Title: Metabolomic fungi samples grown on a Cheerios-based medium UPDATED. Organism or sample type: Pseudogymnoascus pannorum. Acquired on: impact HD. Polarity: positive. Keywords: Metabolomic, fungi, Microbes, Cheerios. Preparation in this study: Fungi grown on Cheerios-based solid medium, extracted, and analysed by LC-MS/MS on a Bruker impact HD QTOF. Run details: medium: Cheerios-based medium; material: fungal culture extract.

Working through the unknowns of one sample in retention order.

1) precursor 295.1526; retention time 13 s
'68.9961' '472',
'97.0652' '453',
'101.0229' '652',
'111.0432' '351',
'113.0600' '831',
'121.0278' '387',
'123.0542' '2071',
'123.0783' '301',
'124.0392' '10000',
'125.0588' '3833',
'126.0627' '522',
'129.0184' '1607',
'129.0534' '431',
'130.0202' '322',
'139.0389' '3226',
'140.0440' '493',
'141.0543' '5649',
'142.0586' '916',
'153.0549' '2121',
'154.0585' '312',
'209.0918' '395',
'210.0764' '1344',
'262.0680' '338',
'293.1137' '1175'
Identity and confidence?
Low-mass fragments fit 153.0549 C8H9O3+, 101.0229 C4H5O3+.

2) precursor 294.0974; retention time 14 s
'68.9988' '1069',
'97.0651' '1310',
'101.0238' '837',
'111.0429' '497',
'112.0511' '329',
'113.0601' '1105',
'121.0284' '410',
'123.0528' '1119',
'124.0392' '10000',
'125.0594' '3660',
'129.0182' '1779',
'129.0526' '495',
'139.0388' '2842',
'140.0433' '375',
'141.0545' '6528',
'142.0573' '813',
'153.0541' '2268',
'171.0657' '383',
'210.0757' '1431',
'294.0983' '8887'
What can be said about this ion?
Formula candidates: C14H16NO6+, score 0.87. The first would be C14H15NO6 as [M+H]+. If C14H16NO6+: peaks explained: 210.0757 C10H12NO4+, 153.0541 C8H9O3+, 141.0545 C7H9O3+, 139.0388 C7H7O3+, 129.0182 C5H5O4+, 125.0594 C7H9O2+, 124.0392 C6H6NO2+, 121.0284 C7H5O2+, 113.0601 C6H9O2+, 111.0429 C6H7O2+, 101.0238 C4H5O3+, 97.0651 C6H9O+.

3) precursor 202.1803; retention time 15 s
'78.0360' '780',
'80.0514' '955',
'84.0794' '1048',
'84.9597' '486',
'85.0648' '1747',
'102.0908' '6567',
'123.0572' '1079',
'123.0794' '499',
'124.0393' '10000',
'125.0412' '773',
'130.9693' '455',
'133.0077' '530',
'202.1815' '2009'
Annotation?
Ion formula probably C11H24NO2+.

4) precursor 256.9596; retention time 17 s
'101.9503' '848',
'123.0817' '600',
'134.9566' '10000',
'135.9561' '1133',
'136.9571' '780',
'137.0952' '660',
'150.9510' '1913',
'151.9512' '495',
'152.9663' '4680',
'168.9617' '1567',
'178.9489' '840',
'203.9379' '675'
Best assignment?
Reads as inorganic or metal-containing ion.

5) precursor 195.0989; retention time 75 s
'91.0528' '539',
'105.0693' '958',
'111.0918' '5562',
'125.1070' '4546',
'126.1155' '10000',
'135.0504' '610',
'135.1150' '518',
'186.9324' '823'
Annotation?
Low-mass fragments fit 125.1070 C7H13N2+.

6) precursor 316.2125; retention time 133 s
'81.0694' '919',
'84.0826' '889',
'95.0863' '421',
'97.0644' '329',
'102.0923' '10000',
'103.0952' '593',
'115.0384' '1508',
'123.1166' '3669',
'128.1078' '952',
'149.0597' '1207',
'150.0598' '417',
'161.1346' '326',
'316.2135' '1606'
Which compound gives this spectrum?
Likely formula C16H29NO5 ([M+H]+, ion C16H30NO5+).
Structure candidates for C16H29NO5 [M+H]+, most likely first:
COC(=O)CCC(=O)OCCN1C(C)(C)CC(O)CC1(C)C, p=0.11
CC1(C)CC(OC(=O)CCCC(=O)O)CC(C)(C)N1CCO (in silico), p=0.03
COC(=O)CCC(=O)OC1CC(C)(C)N(CCO)C(C)(C)C1 (in silico), p=0.03
something else, p=0.83
Assigned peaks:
81.0694: C6H9+
95.0863: C7H11+
102.0923: C5H12NO+
115.0384: C5H7O3+
123.1166: C9H15+ (C7H15NO5 lost)
128.1078: C7H14NO+ (C9H16O4 lost)
149.0597: C9H9O2+ (C7H21NO3 lost)
316.2135: C16H30NO5+ (precursor)

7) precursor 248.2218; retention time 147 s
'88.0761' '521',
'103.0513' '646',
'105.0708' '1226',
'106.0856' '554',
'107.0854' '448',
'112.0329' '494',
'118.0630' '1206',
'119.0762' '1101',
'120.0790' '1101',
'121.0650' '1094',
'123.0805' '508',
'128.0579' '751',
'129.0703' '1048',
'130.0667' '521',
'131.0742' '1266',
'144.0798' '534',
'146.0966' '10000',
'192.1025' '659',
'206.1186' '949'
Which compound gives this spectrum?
Ion formula C13H30NO3+; adduct and structure open. This scan alone may not settle the call. Some main peaks are unassigned, so the spectrum may be mixed.

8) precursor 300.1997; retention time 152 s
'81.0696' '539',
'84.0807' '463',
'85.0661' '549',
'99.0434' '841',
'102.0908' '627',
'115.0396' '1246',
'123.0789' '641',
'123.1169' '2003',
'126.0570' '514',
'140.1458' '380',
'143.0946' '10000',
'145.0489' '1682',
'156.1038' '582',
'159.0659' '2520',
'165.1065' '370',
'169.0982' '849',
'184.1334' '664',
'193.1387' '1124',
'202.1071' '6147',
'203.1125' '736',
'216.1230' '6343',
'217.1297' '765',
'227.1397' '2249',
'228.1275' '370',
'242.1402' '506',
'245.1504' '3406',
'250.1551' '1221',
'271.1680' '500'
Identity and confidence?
Ion formula probably C12H30NO7+. The call may need more than this one scan.
Assigned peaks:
81.0696: C6H9+
99.0434: C5H7O2+
115.0396: C5H7O3+ (C7H23NO4 lost)
123.1169: C9H15+ (C3H15NO7 lost)
145.0489: C6H9O4+ (C6H21NO3 lost)
159.0659: C7H11O4+ (C5H19NO3 lost)
184.1334: C10H18NO2+ (C2H12O5 lost)
202.1071: C9H16NO4+ (C3H14O3 lost)
216.1230: C10H18NO4+ (C2H12O3 lost)

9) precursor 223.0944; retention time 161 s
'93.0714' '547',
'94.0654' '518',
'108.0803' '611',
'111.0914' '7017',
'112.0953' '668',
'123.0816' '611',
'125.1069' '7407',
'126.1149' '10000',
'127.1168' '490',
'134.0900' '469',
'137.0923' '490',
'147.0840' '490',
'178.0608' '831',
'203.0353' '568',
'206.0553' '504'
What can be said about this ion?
Ion formula probably C10H16NaO4+. This scan alone may not settle the call. Some main peaks are unassigned, so the spectrum may be mixed.

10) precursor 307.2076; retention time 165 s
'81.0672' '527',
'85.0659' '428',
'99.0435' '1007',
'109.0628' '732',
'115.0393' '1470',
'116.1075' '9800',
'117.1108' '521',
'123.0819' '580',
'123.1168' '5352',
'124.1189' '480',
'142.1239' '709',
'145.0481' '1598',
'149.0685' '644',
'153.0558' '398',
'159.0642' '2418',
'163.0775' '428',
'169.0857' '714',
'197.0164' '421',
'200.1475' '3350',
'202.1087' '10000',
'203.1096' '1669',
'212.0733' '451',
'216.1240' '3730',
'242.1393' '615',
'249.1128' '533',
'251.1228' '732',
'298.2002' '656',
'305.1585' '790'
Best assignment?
Low-mass fragments fit 123.1168 C9H15+, 116.1075 C6H14NO+.

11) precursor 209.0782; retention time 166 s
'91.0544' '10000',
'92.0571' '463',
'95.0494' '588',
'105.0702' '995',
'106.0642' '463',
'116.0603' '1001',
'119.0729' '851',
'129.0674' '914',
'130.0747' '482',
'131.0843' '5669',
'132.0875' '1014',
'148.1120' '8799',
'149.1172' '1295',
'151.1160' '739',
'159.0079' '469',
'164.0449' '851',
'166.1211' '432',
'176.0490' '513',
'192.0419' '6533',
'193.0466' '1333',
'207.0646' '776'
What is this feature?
Not annotated.

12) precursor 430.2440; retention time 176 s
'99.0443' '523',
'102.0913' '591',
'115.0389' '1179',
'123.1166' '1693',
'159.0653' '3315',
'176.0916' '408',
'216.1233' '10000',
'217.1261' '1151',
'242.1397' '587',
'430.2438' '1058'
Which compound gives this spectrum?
Likely COC(=O)CCC(=O)OCCN1C(C)(C)CC(OC(=O)CCC(=O)OC)CC1(C)C (C21H35NO8, [M+H]+).
Structure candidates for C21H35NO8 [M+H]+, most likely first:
COC(=O)CCC(=O)OCCN1C(C)(C)CC(OC(=O)CCC(=O)OC)CC1(C)C, p=0.78
something else, p=0.22
Assigned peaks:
99.0443: C5H7O2+
102.0913: C5H12NO+
115.0389: C5H7O3+
123.1166: C9H15+
159.0653: C7H11O4+
176.0916: C7H14NO4+
216.1233: C10H18NO4+
242.1397: C12H20NO4+ (C9H16O4 lost)
430.2438: C21H36NO8+ (precursor)

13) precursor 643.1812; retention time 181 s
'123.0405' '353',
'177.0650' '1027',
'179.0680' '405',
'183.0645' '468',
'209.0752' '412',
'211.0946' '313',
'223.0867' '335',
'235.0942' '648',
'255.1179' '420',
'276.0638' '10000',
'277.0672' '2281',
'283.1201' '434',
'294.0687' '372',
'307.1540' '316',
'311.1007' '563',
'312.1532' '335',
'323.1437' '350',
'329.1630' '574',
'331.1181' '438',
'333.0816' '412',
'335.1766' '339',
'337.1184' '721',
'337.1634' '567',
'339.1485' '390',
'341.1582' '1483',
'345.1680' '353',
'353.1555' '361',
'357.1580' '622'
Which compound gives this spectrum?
Ion formula probably C34H28N4NaO8+. This ion alone may not settle the call.
Assigned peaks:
177.0650: C9H9N2O2+
179.0680: C8H12NaO3+
209.0752: C6H13N2O6+

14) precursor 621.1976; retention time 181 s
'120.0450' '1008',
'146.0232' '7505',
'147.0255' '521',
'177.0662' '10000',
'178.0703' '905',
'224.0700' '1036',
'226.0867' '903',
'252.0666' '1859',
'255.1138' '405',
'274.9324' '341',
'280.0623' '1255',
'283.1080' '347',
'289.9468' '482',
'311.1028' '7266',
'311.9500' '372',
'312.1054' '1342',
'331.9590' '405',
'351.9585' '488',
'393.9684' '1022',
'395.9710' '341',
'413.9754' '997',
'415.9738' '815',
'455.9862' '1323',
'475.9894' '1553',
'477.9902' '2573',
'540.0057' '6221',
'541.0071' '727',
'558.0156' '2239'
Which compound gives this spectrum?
Ion formula probably C34H29N4O8+.
Assigned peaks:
120.0450: C7H6NO+
177.0662: C9H9N2O2+
224.0700: C14H10NO2+
226.0867: C14H12NO2+
252.0666: C15H10NO3+
255.1138: C15H15N2O2+
311.1028: C17H15N2O4+

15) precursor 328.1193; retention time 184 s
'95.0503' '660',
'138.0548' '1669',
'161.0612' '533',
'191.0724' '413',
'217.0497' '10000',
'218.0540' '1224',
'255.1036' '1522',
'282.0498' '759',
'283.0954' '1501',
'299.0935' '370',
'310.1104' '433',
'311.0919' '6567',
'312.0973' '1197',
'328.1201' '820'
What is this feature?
Likely formula C18H17NO5 ([M+H]+, ion C18H18NO5+).
Assigned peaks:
138.0548: C7H8NO2+ (C11H10O3 lost)
217.0497: C12H9O4+ (C6H9NO lost)
283.0954: C17H15O4+ (CH3NO lost)
311.0919: C18H15O5+ (NH3 lost)
328.1201: C18H18NO5+ (precursor)

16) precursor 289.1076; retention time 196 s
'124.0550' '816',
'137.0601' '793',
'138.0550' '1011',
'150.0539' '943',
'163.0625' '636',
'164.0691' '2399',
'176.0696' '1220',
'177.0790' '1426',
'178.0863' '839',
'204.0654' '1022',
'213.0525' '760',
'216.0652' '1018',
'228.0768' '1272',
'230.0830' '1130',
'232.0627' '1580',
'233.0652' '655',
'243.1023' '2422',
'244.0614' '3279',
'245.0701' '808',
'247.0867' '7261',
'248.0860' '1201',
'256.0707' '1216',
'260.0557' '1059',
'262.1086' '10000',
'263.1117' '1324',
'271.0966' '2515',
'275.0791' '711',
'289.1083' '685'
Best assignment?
Likely calcium adduct ion: CaC11H20N3O2Na+.

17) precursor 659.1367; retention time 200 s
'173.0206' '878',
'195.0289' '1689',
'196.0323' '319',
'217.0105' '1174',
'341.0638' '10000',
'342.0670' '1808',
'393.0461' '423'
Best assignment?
Ion formula probably C32H28NaO14+.
Assigned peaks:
173.0206: C8H6NaO3+
195.0289: C9H7O5+
217.0105: C9H6NaO5+
393.0461: C17H13O11+

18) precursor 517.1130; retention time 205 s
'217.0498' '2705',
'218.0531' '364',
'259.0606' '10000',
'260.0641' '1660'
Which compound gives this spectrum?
Ion formula probably C28H21O10+.
Assigned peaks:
217.0498: C12H9O4+
259.0606: C14H11O5+

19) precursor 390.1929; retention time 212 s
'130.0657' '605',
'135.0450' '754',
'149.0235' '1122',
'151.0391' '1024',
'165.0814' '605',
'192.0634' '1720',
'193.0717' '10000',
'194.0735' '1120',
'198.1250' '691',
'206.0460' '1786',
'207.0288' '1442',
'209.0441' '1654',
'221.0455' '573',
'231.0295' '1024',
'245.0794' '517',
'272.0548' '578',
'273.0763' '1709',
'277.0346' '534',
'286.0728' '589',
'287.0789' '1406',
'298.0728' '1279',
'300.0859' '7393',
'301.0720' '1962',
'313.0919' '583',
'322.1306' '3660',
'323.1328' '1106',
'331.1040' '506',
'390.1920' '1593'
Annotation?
Likely Roquefortine C, C=CC(C)(C)C12CC3C(O)=NC(=Cc4cnc[nH]4)C(=O)N3C1Nc1ccccc12 (C22H23N5O2, [M+H]+). Class: Indoles and derivatives.
Structure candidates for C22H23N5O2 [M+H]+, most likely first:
Roquefortine C, C=CC(C)(C)C12CC3C(O)=NC(=Cc4cnc[nH]4)C(=O)N3C1Nc1ccccc12, p=0.82
something else, p=0.18
Assigned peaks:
130.0657: C9H8N+
192.0634: C8H8N4O2+•
193.0717: C8H9N4O2+ (C14H15N lost)
273.0763: C16H9N4O+ (C6H15NO lost)
322.1306: C17H16N5O2+ (C5H8 lost)
390.1920: C22H24N5O2+ (precursor)
